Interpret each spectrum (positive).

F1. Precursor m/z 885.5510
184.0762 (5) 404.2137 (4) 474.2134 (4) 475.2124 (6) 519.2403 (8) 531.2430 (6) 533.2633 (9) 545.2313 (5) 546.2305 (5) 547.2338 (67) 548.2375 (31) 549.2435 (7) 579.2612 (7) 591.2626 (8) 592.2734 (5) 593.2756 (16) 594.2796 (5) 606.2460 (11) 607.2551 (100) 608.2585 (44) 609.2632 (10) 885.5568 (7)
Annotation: C55H73N4O6+; most likely C55H72N4O6 as [M+H]+. No structure assigned. Likely class: Tetrapyrroles and derivatives. Estimated probability 0.86. Observed at 345 s.
Structure candidates for C55H72N4O6 [M+H]+, most likely first: C=CC1=C(C)C2=NC1=CC1=NC(=C(CC)C1=CO)C=c1[nH]c3c(c1C)C(=O)C(C(=O)OC)C=3C1=NC(=C2)C(C)C1CCC(=O)OCC=C(C)CCCC(C)CCCC(C)CCCC(C)C (30%); C=CC1=C(C)C2=NC1=CC1=NC(=CC3=NC4=C(C5=NC(=C2)C(C)C5CCC(=O)OCC=C(C)CCCC(C)CCCC(C)CCCC(C)C)C(O)(C(=O)OC)C(=O)C4=C3C)C(CC)=C1C (7%); C=CC1=C2C=C3N=C(C=c4[nH]c5c(c4C)C(=O)C(C(=O)OC)C=5C4=NC(=CC(=N2)C1=CO)C(C)C4CCC(=O)OCC=C(C)CCCC(C)CCCC(C)CCCC(C)C)C(CC)=C3C (4%); none of these (59%)
Peaks: 885.5568 precursor; 607.2551 C35H35N4O6+; 606.2460 C35H34N4O6+•; 593.2756 C35H37N4O5+; 591.2626 C35H35N4O5+; 579.2612 C34H35N4O5+; 547.2338 C33H31N4O4+; 546.2305 C35H32NO5+; 545.2313 C36H33O5+; 533.2633 C31H37N2O6+; 519.2403 C32H31N4O3+; 184.0762 C12H10NO+

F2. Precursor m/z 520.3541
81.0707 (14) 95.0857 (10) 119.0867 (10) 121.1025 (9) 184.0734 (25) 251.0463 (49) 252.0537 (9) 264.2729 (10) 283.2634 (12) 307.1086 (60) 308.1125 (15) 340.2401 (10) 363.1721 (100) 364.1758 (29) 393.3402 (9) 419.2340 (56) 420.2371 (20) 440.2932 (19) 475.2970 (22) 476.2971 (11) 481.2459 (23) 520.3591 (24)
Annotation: Tentative composition C30H51NO4P+. Estimated probability 0.63. Observed at 347 s.
Peaks: 520.3591 precursor; 475.2970 C28H44O4P+ loss of C2H7N; 440.2932 C24H43NO4P+ loss of C6H8; 419.2340 C24H36O4P+; 363.1721 C20H28O4P+; 307.1086 C16H20O4P+; 251.0463 C12H12O4P+; 184.0734 C5H15NO4P+; 95.0857 C7H11+; 81.0707 C6H9+

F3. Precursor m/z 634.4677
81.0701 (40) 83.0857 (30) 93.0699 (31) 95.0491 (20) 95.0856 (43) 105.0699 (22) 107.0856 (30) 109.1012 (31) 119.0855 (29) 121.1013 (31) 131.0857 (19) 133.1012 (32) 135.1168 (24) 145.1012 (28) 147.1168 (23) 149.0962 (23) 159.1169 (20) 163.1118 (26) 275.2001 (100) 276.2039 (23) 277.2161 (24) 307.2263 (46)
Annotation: Tentative composition C37H64NO7+. Estimated probability 0.60. Observed at 347 s.
Peaks: 307.2263 C19H31O3+; 277.2161 C18H29O2+; 275.2001 C18H27O2+; 163.1118 C11H15O+; 159.1169 C12H15+; 149.0962 C10H13O+; 147.1168 C11H15+; 145.1012 C11H13+; 135.1168 C10H15+; 133.1012 C10H13+; 131.0857 C10H11+; 121.1013 C9H13+; 119.0855 C9H11+; 109.1012 C8H13+; 107.0856 C8H11+; 105.0699 C8H9+; 95.0856 C7H11+; 95.0491 C6H7O+; 93.0699 C7H9+; 83.0857 C6H11+; 81.0701 C6H9+

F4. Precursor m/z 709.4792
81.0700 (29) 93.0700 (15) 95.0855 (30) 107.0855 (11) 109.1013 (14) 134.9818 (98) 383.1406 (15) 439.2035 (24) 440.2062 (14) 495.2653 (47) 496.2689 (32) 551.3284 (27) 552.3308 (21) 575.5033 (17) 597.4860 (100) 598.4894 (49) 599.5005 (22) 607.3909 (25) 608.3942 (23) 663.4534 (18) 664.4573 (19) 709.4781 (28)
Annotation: C38H71NaO8P+; most likely C38H71O8P as [M+Na]+. No structure assigned. Likely class: Glycerophospholipids. Estimated probability 0.75. Observed at 347 s.
Structure candidates for C38H71O8P [M+Na]+, most likely first: CCCCCC=CCC=CCCCCCCCC(=O)OC(COC(=O)CCCCCCCCCCCCCCC)COP(=O)(O)OC (10%); CCCC=CCC=CCCCCCCCC(=O)OC(COC(=O)CCCCCCCCCCCCCCCCC)COP(=O)(O)OC (5%); CCCCCCC=CCC=CCCCCCCCC(=O)OC(COC(=O)CCCCCCCCCCCCCC)COP(=O)(O)OC (5%); CCCCC=CCCCCCCCC(=O)OCC(COP(=O)(O)OC)OC(=O)CCCCCCCCCC=CCCCCCCCC (3%); none of these (77%)
Peaks: 709.4781 precursor; 599.5005 C37H68NaO4+; 134.9818 CH5NaO4P+; 109.1013 C8H13+; 107.0855 C8H11+; 95.0855 C7H11+; 93.0700 C7H9+; 81.0700 C6H9+

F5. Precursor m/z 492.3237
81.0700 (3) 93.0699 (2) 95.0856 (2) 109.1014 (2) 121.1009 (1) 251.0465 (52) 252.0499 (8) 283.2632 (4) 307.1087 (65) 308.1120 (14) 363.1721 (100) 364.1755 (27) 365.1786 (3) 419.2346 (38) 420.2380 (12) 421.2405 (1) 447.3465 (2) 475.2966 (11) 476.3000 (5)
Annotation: [M+NH4]+ of C28H43O4P; best candidate, uncertain: bis(2,4-ditert-butylphenyl) hydrogen phosphate, CC(C)(C)c1ccc(OP(=O)(O)Oc2ccc(C(C)(C)C)cc2C(C)(C)C)c(C(C)(C)C)c1. Likely class: Organic phosphoric acids and derivatives. Estimated probability 0.64. Observed at 348 s.
Structure candidates for C28H43O4P [M+NH4]+, most likely first: bis(2,4-ditert-butylphenyl) hydrogen phosphate, CC(C)(C)c1ccc(OP(=O)(O)Oc2ccc(C(C)(C)C)cc2C(C)(C)C)c(C(C)(C)C)c1 (64%); bis(2,6-ditert-butylphenyl) hydrogen phosphate, CC(C)(C)c1cccc(C(C)(C)C)c1OP(=O)(O)Oc1c(C(C)(C)C)cccc1C(C)(C)C (4%); bis(3,5-ditert-butylphenyl) hydrogen phosphate, CC(C)(C)c1cc(OP(=O)(O)Oc2cc(C(C)(C)C)cc(C(C)(C)C)c2)cc(C(C)(C)C)c1 (3%); none of these (29%)
Peaks: 475.2966 C28H44O4P+ loss of NH3; 419.2346 C24H36O4P+ loss of C4H11N; 363.1721 C20H28O4P+; 307.1087 C16H20O4P+; 251.0465 C12H12O4P+

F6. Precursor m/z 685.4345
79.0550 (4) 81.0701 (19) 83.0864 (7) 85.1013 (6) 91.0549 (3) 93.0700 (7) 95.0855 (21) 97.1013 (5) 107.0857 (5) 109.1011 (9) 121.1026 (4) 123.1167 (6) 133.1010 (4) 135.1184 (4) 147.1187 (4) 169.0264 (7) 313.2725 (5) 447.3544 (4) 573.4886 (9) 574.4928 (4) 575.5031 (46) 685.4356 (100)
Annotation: The ion is C42H63NaO4P+. Likely class: Organic phosphoric acids and derivatives. This ion alone may not settle the call. Estimated probability 0.91. Observed at 349 s.
Peaks: 685.4356 precursor; 133.1010 C10H13+; 123.1167 C9H15+; 109.1011 C8H13+; 107.0857 C8H11+; 97.1013 C7H13+; 95.0855 C7H11+; 93.0700 C7H9+; 91.0549 C7H7+; 85.1013 C6H13+; 83.0864 C6H11+; 81.0701 C6H9+; 79.0550 C6H7+

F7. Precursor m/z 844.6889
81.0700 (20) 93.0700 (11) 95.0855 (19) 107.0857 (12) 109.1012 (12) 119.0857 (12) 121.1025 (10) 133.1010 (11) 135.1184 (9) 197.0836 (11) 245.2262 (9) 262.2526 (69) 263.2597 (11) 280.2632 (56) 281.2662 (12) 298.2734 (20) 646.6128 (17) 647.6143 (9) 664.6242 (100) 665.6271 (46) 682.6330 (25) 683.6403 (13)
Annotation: Tentatively the lipid HexCer 42:1;O4 (C48H93NO10, [M+H]+). Estimated probability 0.61. Observed at 350 s.
Peaks: 682.6330 C42H84NO5+; 664.6242 C42H82NO4+; 647.6143 C46H79O+; 646.6128 C42H80NO3+; 298.2734 C18H36NO2+; 280.2632 C18H34NO+; 262.2526 C18H32N+; 245.2262 C18H29+; 197.0836 C13H11NO+•; 133.1010 C10H13+; 119.0857 C9H11+; 109.1012 C8H13+; 107.0857 C8H11+; 95.0855 C7H11+; 93.0700 C7H9+; 81.0700 C6H9+

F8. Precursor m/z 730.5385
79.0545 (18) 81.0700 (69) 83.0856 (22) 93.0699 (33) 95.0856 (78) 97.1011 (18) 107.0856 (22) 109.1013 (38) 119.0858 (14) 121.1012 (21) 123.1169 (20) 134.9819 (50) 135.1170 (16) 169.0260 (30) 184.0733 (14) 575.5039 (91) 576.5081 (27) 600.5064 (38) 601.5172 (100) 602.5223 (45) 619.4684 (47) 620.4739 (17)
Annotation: C40H77NO8P+; most likely C40H76NO8P as [M+H]+. No structure assigned. Likely class: Glycerophospholipids. This scan alone may not settle the call. Estimated probability 0.86. Observed at 350 s.
Structure candidates for C40H76NO8P [M+H]+, most likely first: PE-NMe(18:2(9Z,12Z)/16:0), CCCCCC=CCC=CCCCCCCCC(=O)OCC(COP(=O)(O)OCCNC)OC(=O)CCCCCCCCCCCCCCC (9%); PE-NMe(16:0/18:2(9Z,12Z)), CCCCCC=CCC=CCCCCCCCC(=O)OC(COC(=O)CCCCCCCCCCCCCCC)COP(=O)(O)OCCNC (5%); none of these (86%)
Peaks: 619.4684 C34H68O7P+; 601.5172 C39H69O4+; 575.5039 C37H67O4+; 184.0733 C5H15NO4P+; 169.0260 C4H10O5P+; 135.1170 C10H15+; 123.1169 C9H15+; 121.1012 C9H13+; 119.0858 C9H11+; 109.1013 C8H13+; 107.0856 C8H11+; 97.1011 C7H13+; 95.0856 C7H11+; 93.0699 C7H9+; 83.0856 C6H11+; 81.0700 C6H9+; 79.0545 C6H7+

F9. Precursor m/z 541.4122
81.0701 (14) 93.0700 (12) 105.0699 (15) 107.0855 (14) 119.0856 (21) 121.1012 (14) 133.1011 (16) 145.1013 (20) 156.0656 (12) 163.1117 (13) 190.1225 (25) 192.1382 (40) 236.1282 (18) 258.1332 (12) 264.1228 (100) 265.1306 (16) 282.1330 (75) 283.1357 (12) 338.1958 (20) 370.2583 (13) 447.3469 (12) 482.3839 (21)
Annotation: Small ions: 145.1013 C11H13+, 133.1011 C10H13+, 121.1012 C9H13+, 119.0856 C9H11+, 107.0855 C8H11+, 105.0699 C8H9+, 93.0700 C7H9+, 81.0701 C6H9+. Observed at 350 s.

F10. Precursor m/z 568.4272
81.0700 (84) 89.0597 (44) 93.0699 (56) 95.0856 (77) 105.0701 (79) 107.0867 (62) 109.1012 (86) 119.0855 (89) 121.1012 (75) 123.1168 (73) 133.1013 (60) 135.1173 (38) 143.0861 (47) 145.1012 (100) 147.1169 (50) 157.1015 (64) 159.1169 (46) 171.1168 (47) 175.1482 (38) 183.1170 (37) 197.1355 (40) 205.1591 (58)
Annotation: Small ions: 171.1168 C13H15+, 159.1169 C12H15+, 157.1015 C12H13+, 147.1169 C11H15+, 145.1012 C11H13+, 143.0861 C11H11+, 135.1173 C10H15+, 133.1013 C10H13+, 123.1168 C9H15+, 121.1012 C9H13+, 119.0855 C9H11+, 109.1012 C8H13+, 105.0701 C8H9+, 95.0856 C7H11+, 93.0699 C7H9+, 89.0597 C4H9O2+, 81.0700 C6H9+. Observed at 351 s.

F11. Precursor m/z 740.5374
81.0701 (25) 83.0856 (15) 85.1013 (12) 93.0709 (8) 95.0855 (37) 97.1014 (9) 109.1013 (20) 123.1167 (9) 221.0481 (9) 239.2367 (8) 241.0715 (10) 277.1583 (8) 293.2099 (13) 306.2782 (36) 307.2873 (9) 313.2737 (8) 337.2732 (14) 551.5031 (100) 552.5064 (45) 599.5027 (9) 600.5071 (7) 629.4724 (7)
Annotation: Small ions: 123.1167 C9H15+, 109.1013 C8H13+, 97.1014 C7H13+, 95.0855 C7H11+, 93.0709 C7H9+, 85.1013 C6H13+, 83.0856 C6H11+, 81.0701 C6H9+. Observed at 352 s.

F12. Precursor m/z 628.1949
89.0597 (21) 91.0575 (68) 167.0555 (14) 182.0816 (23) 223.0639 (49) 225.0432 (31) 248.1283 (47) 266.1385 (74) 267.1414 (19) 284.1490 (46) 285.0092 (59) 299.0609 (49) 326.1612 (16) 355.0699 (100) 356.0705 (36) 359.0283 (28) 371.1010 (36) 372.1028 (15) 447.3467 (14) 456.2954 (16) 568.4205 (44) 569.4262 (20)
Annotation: Likely siloxane background ion. This scan alone may not settle the call. Estimated probability 0.93. Observed at 352 s.

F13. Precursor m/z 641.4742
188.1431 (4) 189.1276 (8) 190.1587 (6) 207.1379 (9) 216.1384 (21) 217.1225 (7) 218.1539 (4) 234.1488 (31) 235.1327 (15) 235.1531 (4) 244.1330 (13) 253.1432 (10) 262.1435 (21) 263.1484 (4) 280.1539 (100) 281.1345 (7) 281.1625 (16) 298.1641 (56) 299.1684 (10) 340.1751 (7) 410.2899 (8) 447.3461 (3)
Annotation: Tentative composition C35H65N2O8+. Estimated probability 0.67. Observed at 353 s.
Peaks: 410.2899 C23H40NO5+; 340.1751 C17H26NO6+; 298.1641 C15H24NO5+; 281.1625 C15H23NO4+•; 281.1345 C10H21N2O7+; 280.1539 C15H22NO4+; 262.1435 C15H20NO3+; 253.1432 C14H21O4+; 244.1330 C15H18NO2+; 235.1327 C14H19O3+; 234.1488 C14H20NO2+; 218.1539 C14H20NO+; 217.1225 C14H17O2+; 216.1384 C14H18NO+; 207.1379 C13H19O2+; 190.1587 C13H20N+; 189.1276 C13H17O+; 188.1431 C13H18N+

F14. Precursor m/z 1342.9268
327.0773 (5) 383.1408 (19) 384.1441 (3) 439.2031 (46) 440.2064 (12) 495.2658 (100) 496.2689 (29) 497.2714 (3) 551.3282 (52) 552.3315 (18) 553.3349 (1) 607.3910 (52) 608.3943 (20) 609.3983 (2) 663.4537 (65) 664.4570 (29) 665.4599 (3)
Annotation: Tentative composition C84H130NO8P2+. This ion alone may not settle the call. Much of the strong signal is not assigned to this ion. Observed at 353 s.

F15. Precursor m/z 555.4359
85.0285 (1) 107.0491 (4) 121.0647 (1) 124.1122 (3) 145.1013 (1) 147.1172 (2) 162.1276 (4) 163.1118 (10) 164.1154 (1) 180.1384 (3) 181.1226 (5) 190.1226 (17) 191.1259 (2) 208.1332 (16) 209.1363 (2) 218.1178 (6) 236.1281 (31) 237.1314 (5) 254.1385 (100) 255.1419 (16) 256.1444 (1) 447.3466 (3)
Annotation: Tentative composition C31H59N2O6+. Estimated probability 0.57. Observed at 354 s.
Peaks: 254.1385 C13H20NO4+; 236.1281 C13H18NO3+; 218.1178 C13H16NO2+; 208.1332 C12H18NO2+; 190.1226 C12H16NO+; 181.1226 C11H17O2+; 163.1118 C11H15O+

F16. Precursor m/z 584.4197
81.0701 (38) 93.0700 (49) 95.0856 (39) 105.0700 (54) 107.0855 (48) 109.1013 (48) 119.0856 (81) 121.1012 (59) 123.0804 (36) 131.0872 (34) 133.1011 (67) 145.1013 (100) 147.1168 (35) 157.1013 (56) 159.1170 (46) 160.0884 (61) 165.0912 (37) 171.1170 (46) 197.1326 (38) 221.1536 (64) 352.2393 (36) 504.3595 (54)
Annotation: Small ions: 171.1170 C13H15+, 159.1170 C12H15+, 157.1013 C12H13+, 147.1168 C11H15+, 145.1013 C11H13+, 133.1011 C10H13+, 121.1012 C9H13+, 119.0856 C9H11+, 109.1013 C8H13+, 107.0855 C8H11+, 105.0700 C8H9+, 95.0856 C7H11+, 93.0700 C7H9+, 81.0701 C6H9+. Observed at 354 s.

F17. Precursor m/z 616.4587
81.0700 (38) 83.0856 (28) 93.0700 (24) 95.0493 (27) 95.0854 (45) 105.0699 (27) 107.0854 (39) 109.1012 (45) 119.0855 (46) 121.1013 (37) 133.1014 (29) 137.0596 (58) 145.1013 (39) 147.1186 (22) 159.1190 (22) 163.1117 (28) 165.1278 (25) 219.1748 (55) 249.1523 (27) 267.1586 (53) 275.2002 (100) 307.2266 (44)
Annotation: Small ions: 165.1278 C11H17O+, 145.1013 C11H13+, 133.1014 C10H13+, 121.1013 C9H13+, 119.0855 C9H11+, 109.1012 C8H13+, 107.0854 C8H11+, 105.0699 C8H9+, 95.0854 C7H11+, 93.0700 C7H9+, 83.0856 C6H11+, 81.0700 C6H9+. Ranked ion formulas (unconfirmed): C37H62NO6+ (100% of fragment height). Observed at 355 s.

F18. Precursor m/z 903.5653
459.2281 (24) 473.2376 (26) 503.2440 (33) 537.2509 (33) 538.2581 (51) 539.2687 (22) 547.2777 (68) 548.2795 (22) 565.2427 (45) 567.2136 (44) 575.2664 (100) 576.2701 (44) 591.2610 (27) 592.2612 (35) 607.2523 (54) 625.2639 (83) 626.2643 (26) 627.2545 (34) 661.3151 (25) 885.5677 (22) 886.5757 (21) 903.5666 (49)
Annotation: [M+H]+ of C55H74N4O7; a weak lead is C=Cc1c(C)c2cc3nc(c4c5nc(cc6[nH]c(cc1[nH]2)c(C)c6CC)C(C)=C5C(=O)OC4(O)C(=O)OC)C(CCC(=O)OCC=C(C)CCCC(C)CCCC(C)CCCC(C)C)C3C or something close to it. Likely class: Tetrapyrroles and derivatives. This scan alone may not settle the call. Estimated probability 0.55. Observed at 355 s.
Structure candidates for C55H74N4O7 [M+H]+, most likely first: C=Cc1c(C)c2cc3nc(c4c5nc(cc6[nH]c(cc1[nH]2)c(C)c6CC)C(C)=C5C(=O)OC4(O)C(=O)OC)C(CCC(=O)OCC=C(C)CCCC(C)CCCC(C)CCCC(C)C)C3C (55%); none of these (45%)
Peaks: 903.5666 precursor; 661.3151 C42H45O7+; 625.2639 C35H37N4O7+; 607.2523 C35H35N4O6+; 591.2610 C35H35N4O5+; 575.2664 C35H35N4O4+; 567.2136 C33H31N2O7+; 565.2427 C33H33N4O5+; 547.2777 C32H39N2O6+; 537.2509 C32H33N4O4+; 473.2376 C24H33N4O6+; 459.2281 C28H31N2O4+

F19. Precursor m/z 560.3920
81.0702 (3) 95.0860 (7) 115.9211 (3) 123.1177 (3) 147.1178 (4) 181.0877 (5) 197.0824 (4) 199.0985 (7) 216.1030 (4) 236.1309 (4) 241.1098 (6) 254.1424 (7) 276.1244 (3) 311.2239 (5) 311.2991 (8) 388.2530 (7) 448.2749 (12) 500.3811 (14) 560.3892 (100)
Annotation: C31H55NNaO6+; most likely C31H55NO6 as [M+Na]+. No structure assigned. This scan alone may not settle the call. Estimated probability 0.79. Observed at 356 s.
Peaks: 560.3892 precursor; 500.3811 C30H53NaO4+•; 311.2239 C19H30NNaO+•; 276.1244 C15H18NO4+; 241.1098 C15H15NO2+•; 216.1030 C13H14NO2+; 199.0985 C13H13NO+•; 181.0877 C13H11N+•; 147.1178 C11H15+; 123.1177 C9H15+; 95.0860 C7H11+; 81.0702 C6H9+

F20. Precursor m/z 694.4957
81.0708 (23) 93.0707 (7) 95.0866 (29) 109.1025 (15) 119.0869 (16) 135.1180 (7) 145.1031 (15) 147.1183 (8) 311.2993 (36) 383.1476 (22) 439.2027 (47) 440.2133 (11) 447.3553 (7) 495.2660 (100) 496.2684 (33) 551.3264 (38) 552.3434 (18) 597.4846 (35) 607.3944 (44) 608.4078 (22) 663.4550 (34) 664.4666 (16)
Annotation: Losses from the precursor: CH5N to 663.4550. Small ions: 93.0707 C7H9+, 81.0708 C6H9+. Observed at 357 s.

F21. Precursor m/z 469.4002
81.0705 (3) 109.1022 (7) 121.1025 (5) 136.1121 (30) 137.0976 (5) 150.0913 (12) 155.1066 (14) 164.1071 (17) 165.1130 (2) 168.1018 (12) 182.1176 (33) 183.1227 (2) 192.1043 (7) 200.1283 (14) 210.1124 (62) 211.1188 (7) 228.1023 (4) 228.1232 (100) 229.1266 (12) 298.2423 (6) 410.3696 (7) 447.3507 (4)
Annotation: Small ions: 136.1121 C9H14N+. Ranked ion formulas (unconfirmed): C27H53N2O4+ (69% of fragment height). Observed at 358 s.

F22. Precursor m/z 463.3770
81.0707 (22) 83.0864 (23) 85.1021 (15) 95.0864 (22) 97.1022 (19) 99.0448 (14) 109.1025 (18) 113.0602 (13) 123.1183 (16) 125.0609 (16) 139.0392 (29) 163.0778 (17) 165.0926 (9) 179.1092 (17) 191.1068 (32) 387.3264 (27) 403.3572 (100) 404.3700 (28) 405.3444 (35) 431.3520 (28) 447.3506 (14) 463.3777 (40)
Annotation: C29H51O4+; most likely C29H50O4 as [M+H]+. No structure assigned. Estimated probability 0.76. Observed at 358 s.
Structure candidates for C29H50O4 [M+H]+, most likely first: CC(=O)C12OC(C)(CCCC(C)CCCC(C)CCCC(C)C)CCC1(O)C(=O)C(C)=C2C (7%); Alpha-Tocospiro A, CC(=O)C1(O)C(C)=C(C)C(=O)C12CCC(C)(CCCC(C)CCCC(C)CCCC(C)C)O2 (4%); none of these (89%)
Peaks: 463.3777 precursor; 431.3520 C28H47O3+ loss of CH4O; 403.3572 C27H47O2+ loss of C2H4O2; 387.3264 C26H43O2+ loss of C3H8O2; 191.1068 C12H15O2+; 139.0392 C7H7O3+; 113.0602 C6H9O2+; 99.0448 C5H7O2+; 97.1022 C7H13+; 95.0864 C7H11+; 85.1021 C6H13+; 83.0864 C6H11+; 81.0707 C6H9+

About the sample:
Species: Zea mays
Acquired on: Q-Exactive
Preparation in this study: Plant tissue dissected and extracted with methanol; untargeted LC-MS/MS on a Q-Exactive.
Extract: methanol
Material: corn plant tissue
Treatment: untreated control
Title: Corn-Bacillus Interaction V
